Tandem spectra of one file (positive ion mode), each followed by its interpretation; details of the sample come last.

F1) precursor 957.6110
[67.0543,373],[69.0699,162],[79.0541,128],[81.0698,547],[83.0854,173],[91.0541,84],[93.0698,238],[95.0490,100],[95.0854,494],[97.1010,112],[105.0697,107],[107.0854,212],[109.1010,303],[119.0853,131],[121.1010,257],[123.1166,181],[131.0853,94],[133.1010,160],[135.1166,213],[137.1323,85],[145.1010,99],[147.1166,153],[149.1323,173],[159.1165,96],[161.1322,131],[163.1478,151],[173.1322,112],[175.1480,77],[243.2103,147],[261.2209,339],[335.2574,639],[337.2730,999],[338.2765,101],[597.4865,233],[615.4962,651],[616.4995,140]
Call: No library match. Formula: undetermined. Low-mass fragments fit 173.1322 C13H17+, 163.1478 C12H19+, 161.1322 C12H17+, 159.1165 C12H15+, 149.1323 C11H17+, 147.1166 C11H15+, 145.1010 C11H13+, 137.1323 C10H17+, 135.1166 C10H15+, 133.1010 C10H13+, 131.0853 C10H11+, 123.1166 C9H15+, 121.1010 C9H13+, 119.0853 C9H11+, 109.1010 C8H13+, 107.0854 C8H11+, 105.0697 C8H9+, 97.1010 C7H13+, 95.0854 C7H11+, 95.0490 C6H7O+, 93.0698 C7H9+, 91.0541 C7H7+, 83.0854 C6H11+, 81.0698 C6H9+, 79.0541 C6H7+, 69.0699 C5H9+, 67.0543 C5H7+. RT = 8.4 min

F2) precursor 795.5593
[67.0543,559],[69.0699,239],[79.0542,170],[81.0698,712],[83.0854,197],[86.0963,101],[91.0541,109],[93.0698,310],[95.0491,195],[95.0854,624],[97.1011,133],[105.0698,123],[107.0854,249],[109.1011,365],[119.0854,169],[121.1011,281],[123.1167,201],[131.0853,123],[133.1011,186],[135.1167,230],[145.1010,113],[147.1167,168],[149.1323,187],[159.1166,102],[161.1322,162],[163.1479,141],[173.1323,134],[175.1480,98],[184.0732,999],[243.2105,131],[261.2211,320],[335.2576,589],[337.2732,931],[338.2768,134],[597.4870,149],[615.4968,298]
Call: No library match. Formula: undetermined. Neutral losses: C6H12O6 to 615.4968. Low-mass fragments fit 173.1323 C13H17+, 163.1479 C12H19+, 161.1322 C12H17+, 159.1166 C12H15+, 149.1323 C11H17+, 147.1167 C11H15+, 145.1010 C11H13+, 135.1167 C10H15+, 133.1011 C10H13+, 131.0853 C10H11+, 123.1167 C9H15+, 121.1011 C9H13+, 119.0854 C9H11+, 109.1011 C8H13+, 107.0854 C8H11+, 105.0698 C8H9+, 97.1011 C7H13+, 95.0854 C7H11+, 95.0491 C6H7O+, 93.0698 C7H9+, 91.0541 C7H7+, 86.0963 C5H12N+, 83.0854 C6H11+, 81.0698 C6H9+, 79.0542 C6H7+, 69.0699 C5H9+, 67.0543 C5H7+. RT = 8.4 min

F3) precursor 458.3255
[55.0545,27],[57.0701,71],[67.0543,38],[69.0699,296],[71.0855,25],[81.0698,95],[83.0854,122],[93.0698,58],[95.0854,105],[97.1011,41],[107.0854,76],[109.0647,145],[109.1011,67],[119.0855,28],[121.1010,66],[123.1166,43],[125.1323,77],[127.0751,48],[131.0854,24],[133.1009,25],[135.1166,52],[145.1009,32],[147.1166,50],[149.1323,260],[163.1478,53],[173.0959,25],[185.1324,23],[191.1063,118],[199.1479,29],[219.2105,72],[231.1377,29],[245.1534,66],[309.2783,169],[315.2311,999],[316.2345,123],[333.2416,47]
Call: [M+NH4]+ of C28H40O4; best candidate, uncertain: Jiangxienone, CC(C)C(C)C=CC(C)C1CCC2C(=CC(=O)OC3(C)CCC=CC3=O)C(=O)CCC21C. (p = 0.59). RT = 8.5 min.
Peaks:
- 57.0701 C4H9+
- 69.0699 C5H9+
- 81.0698 C6H9+
- 83.0854 C6H11+
- 93.0698 C7H9+
- 95.0854 C7H11+
- 97.1011 C7H13+
- 107.0854 C8H11+
- 109.0647 C7H9O+
- 109.1011 C8H13+
- 121.1010 C9H13+
- 123.1166 C9H15+
- 125.1323 C9H17+
- 127.0751 C7H11O2+
- 135.1166 C10H15+
- 147.1166 C11H15+
- 149.1323 C11H17+
- 163.1478 C12H19+
- 191.1063 C12H15O2+
- 219.2105 C16H27+
- 245.1534 C16H21O2+
- 309.2783 C20H37O2+
- 315.2311 C21H31O2+
- 333.2416 C21H33O3+
Chance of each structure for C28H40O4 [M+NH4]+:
- Jiangxienone, CC(C)C(C)C=CC(C)C1CCC2C(=CC(=O)OC3(C)CCC=CC3=O)C(=O)CCC21C (0.59)
- other (0.41)

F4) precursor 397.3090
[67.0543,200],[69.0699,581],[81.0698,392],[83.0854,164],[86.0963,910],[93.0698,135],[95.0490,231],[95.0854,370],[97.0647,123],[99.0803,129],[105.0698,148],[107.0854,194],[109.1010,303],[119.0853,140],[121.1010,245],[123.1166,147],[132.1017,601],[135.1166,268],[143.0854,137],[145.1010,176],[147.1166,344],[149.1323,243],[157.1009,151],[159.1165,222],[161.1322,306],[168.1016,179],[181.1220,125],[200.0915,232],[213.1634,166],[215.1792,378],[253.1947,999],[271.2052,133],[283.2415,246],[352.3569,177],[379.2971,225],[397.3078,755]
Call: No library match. Formula: undetermined. Low-mass fragments fit 161.1322 C12H17+, 159.1165 C12H15+, 157.1009 C12H13+, 149.1323 C11H17+, 147.1166 C11H15+, 145.1010 C11H13+, 143.0854 C11H11+, 135.1166 C10H15+, 132.1017 C6H14NO2+, 123.1166 C9H15+, 121.1010 C9H13+, 119.0853 C9H11+, 109.1010 C8H13+, 107.0854 C8H11+, 105.0698 C8H9+, 99.0803 C6H11O+, 97.0647 C6H9O+, 95.0854 C7H11+, 95.0490 C6H7O+, 93.0698 C7H9+, 86.0963 C5H12N+, 83.0854 C6H11+, 81.0698 C6H9+, 69.0699 C5H9+, 67.0543 C5H7+. Often a marker: 86.0963 (leucine or isoleucine immonium); isomers are possible. RT = 8.4 min

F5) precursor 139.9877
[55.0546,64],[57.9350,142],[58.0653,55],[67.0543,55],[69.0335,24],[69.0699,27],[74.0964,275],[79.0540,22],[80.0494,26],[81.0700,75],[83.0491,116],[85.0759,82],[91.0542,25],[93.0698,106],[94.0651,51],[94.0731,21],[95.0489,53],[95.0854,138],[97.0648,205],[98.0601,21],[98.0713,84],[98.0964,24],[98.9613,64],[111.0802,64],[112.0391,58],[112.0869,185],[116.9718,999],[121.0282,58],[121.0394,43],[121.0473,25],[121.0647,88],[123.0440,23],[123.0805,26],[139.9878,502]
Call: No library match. Formula: undetermined. RT = 8.4 min

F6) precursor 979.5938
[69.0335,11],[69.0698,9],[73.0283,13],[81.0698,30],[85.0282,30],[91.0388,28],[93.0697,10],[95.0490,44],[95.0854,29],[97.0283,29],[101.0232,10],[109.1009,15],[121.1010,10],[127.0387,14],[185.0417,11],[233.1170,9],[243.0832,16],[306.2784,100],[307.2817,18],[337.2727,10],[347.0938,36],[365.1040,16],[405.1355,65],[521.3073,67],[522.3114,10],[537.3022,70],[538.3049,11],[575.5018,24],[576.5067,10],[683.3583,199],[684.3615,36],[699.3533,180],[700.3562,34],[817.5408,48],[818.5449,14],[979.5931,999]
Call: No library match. Formula: undetermined. Neutral losses: C6H10O5 to 817.5408. Low-mass fragments fit 127.0387 C6H7O3+, 121.1010 C9H13+, 109.1009 C8H13+, 97.0283 C5H5O2+, 95.0854 C7H11+, 95.0490 C6H7O+, 91.0388 C3H7O3+, 85.0282 C4H5O2+, 81.0698 C6H9+, 73.0283 C3H5O2+, 69.0335 C4H5O+. RT = 8.4 min

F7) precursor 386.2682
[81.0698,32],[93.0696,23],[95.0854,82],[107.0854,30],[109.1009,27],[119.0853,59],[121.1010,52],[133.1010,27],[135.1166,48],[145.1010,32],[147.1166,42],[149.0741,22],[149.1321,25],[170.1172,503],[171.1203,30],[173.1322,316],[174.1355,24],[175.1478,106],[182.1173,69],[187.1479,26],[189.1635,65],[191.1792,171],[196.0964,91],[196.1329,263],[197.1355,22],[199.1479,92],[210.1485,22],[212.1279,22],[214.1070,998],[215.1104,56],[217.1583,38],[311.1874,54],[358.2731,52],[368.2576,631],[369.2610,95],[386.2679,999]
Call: Likely formula C24H35NO3 ([M+H]+, ion C24H36NO3+). (p = 0.92). RT = 8.3 min.
Peaks:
- 95.0854 C7H11+
- 119.0853 C9H11+
- 121.1010 C9H13+
- 135.1166 C10H15+
- 147.1166 C11H15+
- 170.1172 C9H16NO2+
- 173.1322 C13H17+
- 175.1478 C13H19+
- 182.1173 C10H16NO2+
- 189.1635 C14H21+
- 191.1792 C14H23+
- 196.0964 C10H14NO3+
- 196.1329 C11H18NO2+
- 199.1479 C15H19+
- 358.2731 C23H36NO2+ (loss of CO)
- 368.2576 C24H34NO2+ (loss of H2O)
- 386.2679 precursor

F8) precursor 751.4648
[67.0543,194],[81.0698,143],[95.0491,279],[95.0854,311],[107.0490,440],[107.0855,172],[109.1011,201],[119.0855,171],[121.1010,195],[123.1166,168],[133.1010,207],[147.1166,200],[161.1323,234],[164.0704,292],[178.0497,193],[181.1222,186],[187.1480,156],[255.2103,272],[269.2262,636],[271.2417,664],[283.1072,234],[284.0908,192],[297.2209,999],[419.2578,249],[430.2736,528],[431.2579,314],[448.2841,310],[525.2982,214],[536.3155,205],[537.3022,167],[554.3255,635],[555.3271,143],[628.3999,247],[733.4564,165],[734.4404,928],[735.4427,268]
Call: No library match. Formula candidates: C47H63N2O6+ 0.17. Neutral losses: NH3 to 734.4404. Low-mass fragments fit 161.1323 C12H17+, 147.1166 C11H15+, 133.1010 C10H13+, 123.1166 C9H15+, 121.1010 C9H13+, 119.0855 C9H11+, 109.1011 C8H13+, 107.0855 C8H11+, 107.0490 C7H7O+, 95.0854 C7H11+, 95.0491 C6H7O+, 81.0698 C6H9+, 67.0543 C5H7+. RT = 8.5 min

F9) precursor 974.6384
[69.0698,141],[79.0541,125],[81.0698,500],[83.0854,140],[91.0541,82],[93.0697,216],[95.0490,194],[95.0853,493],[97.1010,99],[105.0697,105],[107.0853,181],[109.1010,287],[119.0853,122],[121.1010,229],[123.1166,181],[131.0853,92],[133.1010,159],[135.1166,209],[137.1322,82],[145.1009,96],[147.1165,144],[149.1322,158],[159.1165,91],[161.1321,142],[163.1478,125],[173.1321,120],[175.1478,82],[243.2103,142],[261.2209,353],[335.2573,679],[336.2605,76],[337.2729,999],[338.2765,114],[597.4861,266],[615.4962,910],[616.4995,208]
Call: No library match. Formula: undetermined. Low-mass fragments fit 173.1321 C13H17+, 163.1478 C12H19+, 161.1321 C12H17+, 159.1165 C12H15+, 149.1322 C11H17+, 147.1165 C11H15+, 145.1009 C11H13+, 137.1322 C10H17+, 135.1166 C10H15+, 133.1010 C10H13+, 131.0853 C10H11+, 123.1166 C9H15+, 121.1010 C9H13+, 119.0853 C9H11+, 109.1010 C8H13+, 107.0853 C8H11+, 105.0697 C8H9+, 97.1010 C7H13+, 95.0853 C7H11+, 95.0490 C6H7O+, 93.0697 C7H9+, 91.0541 C7H7+, 83.0854 C6H11+, 81.0698 C6H9+, 79.0541 C6H7+, 69.0698 C5H9+. RT = 8.4 min

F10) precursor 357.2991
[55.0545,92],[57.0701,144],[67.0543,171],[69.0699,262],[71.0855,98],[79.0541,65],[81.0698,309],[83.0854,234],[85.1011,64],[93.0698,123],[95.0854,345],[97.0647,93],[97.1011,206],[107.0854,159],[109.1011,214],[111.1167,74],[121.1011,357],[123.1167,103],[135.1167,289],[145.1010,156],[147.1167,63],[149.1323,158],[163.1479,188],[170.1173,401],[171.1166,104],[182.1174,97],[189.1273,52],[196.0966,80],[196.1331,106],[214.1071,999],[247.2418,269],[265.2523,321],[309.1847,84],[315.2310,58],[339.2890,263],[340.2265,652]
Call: The ion is C21H41O4+. Likely class: Glycerolipids. (p = 1.00). RT = 8.4 min.
Peaks:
- 55.0545 C4H7+
- 57.0701 C4H9+
- 67.0543 C5H7+
- 69.0699 C5H9+
- 71.0855 C5H11+
- 79.0541 C6H7+
- 81.0698 C6H9+
- 83.0854 C6H11+
- 85.1011 C6H13+
- 93.0698 C7H9+
- 95.0854 C7H11+
- 97.0647 C6H9O+
- 97.1011 C7H13+
- 107.0854 C8H11+
- 109.1011 C8H13+
- 111.1167 C8H15+
- 121.1011 C9H13+
- 123.1167 C9H15+
- 135.1167 C10H15+
- 145.1010 C11H13+
- 147.1167 C11H15+
- 149.1323 C11H17+
- 163.1479 C12H19+
- 171.1166 C13H15+
- 189.1273 C13H17O+
- 247.2418 C18H31+
- 265.2523 C18H33O+ (loss of C3H8O3)
- 339.2890 C21H39O3+ (loss of H2O)

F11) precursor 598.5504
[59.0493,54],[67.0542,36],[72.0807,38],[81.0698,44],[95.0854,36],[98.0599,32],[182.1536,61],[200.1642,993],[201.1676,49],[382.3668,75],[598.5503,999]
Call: Best ion formula, uncertain: C35H72N3O4+. (p = 0.50). RT = 8.3 min.
Peaks:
- 59.0493 C3H7O+
- 81.0698 C6H9+
- 182.1536 C11H20NO+
- 200.1642 C11H22NO2+
- 382.3668 C24H48NO2+
- 598.5503 precursor

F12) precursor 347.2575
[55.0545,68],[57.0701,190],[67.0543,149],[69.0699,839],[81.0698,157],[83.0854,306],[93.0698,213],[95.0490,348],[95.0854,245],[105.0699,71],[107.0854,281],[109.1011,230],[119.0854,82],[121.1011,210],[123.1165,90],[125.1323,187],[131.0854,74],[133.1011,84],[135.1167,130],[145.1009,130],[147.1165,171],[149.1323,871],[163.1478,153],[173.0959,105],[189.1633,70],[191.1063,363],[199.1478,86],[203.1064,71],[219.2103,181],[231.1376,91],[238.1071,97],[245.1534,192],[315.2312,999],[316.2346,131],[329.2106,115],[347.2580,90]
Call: Likely formula C22H34O3 ([M+H]+, ion C22H35O3+). (p = 0.82). RT = 8.5 min.
Peaks:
- 55.0545 C4H7+
- 57.0701 C4H9+
- 67.0543 C5H7+
- 69.0699 C5H9+
- 81.0698 C6H9+
- 83.0854 C6H11+
- 93.0698 C7H9+
- 95.0490 C6H7O+
- 95.0854 C7H11+
- 105.0699 C8H9+
- 107.0854 C8H11+
- 109.1011 C8H13+
- 119.0854 C9H11+
- 121.1011 C9H13+
- 123.1165 C9H15+
- 125.1323 C9H17+
- 131.0854 C10H11+
- 133.1011 C10H13+
- 135.1167 C10H15+
- 145.1009 C11H13+
- 147.1165 C11H15+
- 149.1323 C11H17+
- 163.1478 C12H19+
- 173.0959 C12H13O+
- 189.1633 C14H21+
- 191.1063 C12H15O2+
- 199.1478 C15H19+
- 203.1064 C13H15O2+
- 219.2103 C16H27+
- 231.1376 C15H19O2+
- 245.1534 C16H21O2+
- 315.2312 C21H31O2+ (loss of CH4O)
- 347.2580 precursor
Chance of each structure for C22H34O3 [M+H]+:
- Volemolide, COC12CCC3(C)C(CCC3C(C)C=CC(C)C(C)C)C1=CC(=O)O2 (0.43)
- COC(=O)C1=CC(=O)CCC2(C)C1CCC2C(C)C=CC(C)C(C)C (0.06)
- Demethylincisterol A5, CC(=CC(C)C1CCC2C3=CC(=O)OC3(O)CCC21C)C(C)C(C)C (0.04)
- other (0.47)

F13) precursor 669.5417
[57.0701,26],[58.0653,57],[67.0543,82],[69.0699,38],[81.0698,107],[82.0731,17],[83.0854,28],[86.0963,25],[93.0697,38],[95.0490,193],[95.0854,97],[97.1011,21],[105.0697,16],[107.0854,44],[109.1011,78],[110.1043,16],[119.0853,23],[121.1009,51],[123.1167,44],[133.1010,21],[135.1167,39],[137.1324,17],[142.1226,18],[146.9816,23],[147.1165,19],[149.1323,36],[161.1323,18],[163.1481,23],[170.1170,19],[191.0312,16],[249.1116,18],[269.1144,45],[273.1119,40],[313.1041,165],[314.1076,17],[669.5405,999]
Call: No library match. Formula: undetermined. Low-mass fragments fit 170.1170 C9H16NO2+, 163.1481 C12H19+, 161.1323 C12H17+, 149.1323 C11H17+, 147.1165 C11H15+, 142.1226 C8H16NO+, 137.1324 C10H17+, 135.1167 C10H15+, 133.1010 C10H13+, 123.1167 C9H15+, 121.1009 C9H13+, 119.0853 C9H11+, 109.1011 C8H13+, 107.0854 C8H11+, 105.0697 C8H9+, 97.1011 C7H13+, 95.0854 C7H11+, 95.0490 C6H7O+, 93.0697 C7H9+, 86.0963 C5H12N+, 83.0854 C6H11+, 81.0698 C6H9+, 69.0699 C5H9+, 67.0543 C5H7+, 58.0653 C3H8N+, 57.0701 C4H9+. RT = 8.5 min

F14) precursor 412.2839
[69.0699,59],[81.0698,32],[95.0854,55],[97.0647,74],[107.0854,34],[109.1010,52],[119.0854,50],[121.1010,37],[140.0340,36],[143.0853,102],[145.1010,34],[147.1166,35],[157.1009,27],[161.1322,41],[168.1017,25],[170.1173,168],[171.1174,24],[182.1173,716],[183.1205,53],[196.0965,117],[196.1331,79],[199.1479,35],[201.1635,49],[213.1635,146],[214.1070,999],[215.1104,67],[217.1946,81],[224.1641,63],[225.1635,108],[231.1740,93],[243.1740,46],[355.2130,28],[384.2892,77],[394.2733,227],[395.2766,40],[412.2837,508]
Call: The ion is C26H38NO3+. Likely class: Prenol lipids. (p = 0.99). RT = 8.4 min.
Peaks:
- 69.0699 C5H9+
- 95.0854 C7H11+
- 97.0647 C6H9O+
- 109.1010 C8H13+
- 119.0854 C9H11+
- 143.0853 C11H11+
- 161.1322 C12H17+
- 170.1173 C9H16NO2+
- 182.1173 C10H16NO2+
- 196.0965 C10H14NO3+
- 196.1331 C11H18NO2+
- 201.1635 C15H21+
- 213.1635 C16H21+
- 217.1946 C16H25+
- 224.1641 C13H22NO2+
- 225.1635 C17H21+
- 231.1740 C16H23O+
- 243.1740 C17H23O+
- 384.2892 C25H38NO2+ (loss of CO)
- 394.2733 C26H36NO2+ (loss of H2O)
- 412.2837 precursor

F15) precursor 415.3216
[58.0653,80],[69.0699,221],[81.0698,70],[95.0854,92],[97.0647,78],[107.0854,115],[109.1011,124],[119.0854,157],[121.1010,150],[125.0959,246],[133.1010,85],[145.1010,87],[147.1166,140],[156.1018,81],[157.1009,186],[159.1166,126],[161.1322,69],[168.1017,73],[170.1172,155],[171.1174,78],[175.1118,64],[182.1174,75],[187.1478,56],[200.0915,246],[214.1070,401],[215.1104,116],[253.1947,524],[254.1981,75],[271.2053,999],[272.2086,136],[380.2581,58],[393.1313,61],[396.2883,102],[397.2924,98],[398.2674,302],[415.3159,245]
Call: [M+H]+ of C27H42O3; best candidate, uncertain: diosgenin, CC1CCC2(OC1)OC1CC3C4CC=C5CC(O)CCC5(C)C4CCC3(C)C1C2C. (p = 0.53). RT = 8.4 min.
Peaks:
- 69.0699 C5H9+
- 81.0698 C6H9+
- 95.0854 C7H11+
- 97.0647 C6H9O+
- 107.0854 C8H11+
- 109.1011 C8H13+
- 119.0854 C9H11+
- 121.1010 C9H13+
- 125.0959 C8H13O+
- 133.1010 C10H13+
- 145.1010 C11H13+
- 147.1166 C11H15+
- 157.1009 C12H13+
- 159.1166 C12H15+
- 161.1322 C12H17+
- 171.1174 C13H15+
- 175.1118 C12H15O+
- 187.1478 C14H19+
- 253.1947 C19H25+
- 271.2053 C19H27O+
- 415.3159 precursor
Chance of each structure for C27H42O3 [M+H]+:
- diosgenin, CC1CCC2(OC1)OC1CC3C4CC=C5CC(O)CCC5(C)C4CCC3(C)C1C2C (0.53)
- CC1CCC2(OC1)OC1CC3C4CC(O)C5CC=CCC5(C)C4CCC3(C)C1C2C (0.05)
- Pseudodiosgenin, CC1=C(CCC(C)CO)OC2CC3C4CC=C5CC(O)CCC5(C)C4CCC3(C)C12 (0.04)
- other (0.38)

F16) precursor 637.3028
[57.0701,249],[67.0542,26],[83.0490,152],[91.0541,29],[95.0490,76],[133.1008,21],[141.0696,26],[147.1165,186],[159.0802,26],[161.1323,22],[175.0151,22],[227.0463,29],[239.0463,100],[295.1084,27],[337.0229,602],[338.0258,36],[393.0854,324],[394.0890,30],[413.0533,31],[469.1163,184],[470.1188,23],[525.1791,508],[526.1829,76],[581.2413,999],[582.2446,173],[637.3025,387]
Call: Best ion formula, uncertain: C33H51O8P2+. (p = 0.58). RT = 8.3 min.
Peaks:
- 57.0701 C4H9+
- 83.0490 C5H7O+
- 95.0490 C6H7O+
- 147.1165 C11H15+
- 239.0463 C11H12O4P+
- 337.0229 C11H15O8P2+
- 393.0854 C15H23O8P2+
- 469.1163 C21H27O8P2+
- 525.1791 C25H35O8P2+
- 581.2413 C29H43O8P2+ (loss of C4H8)
- 637.3025 precursor
Chance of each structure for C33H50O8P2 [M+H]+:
- CC(C)(C)c1ccc(OP2(=O)OCC3(CO2)COP(=O)(Oc2ccc(C(C)(C)C)cc2C(C)(C)C)OC3)c(C(C)(C)C)c1 (0.47)
- other (0.53)

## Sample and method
Source given for the study: Alternaria
Mass spectrometer: Q Exactive
Extract: ethyl acetate
Material: fungal culture extract
Method: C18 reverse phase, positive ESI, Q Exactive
Time: 3 weeks
Dataset: Chemical and Genetic Fungal Diversity
MassIVE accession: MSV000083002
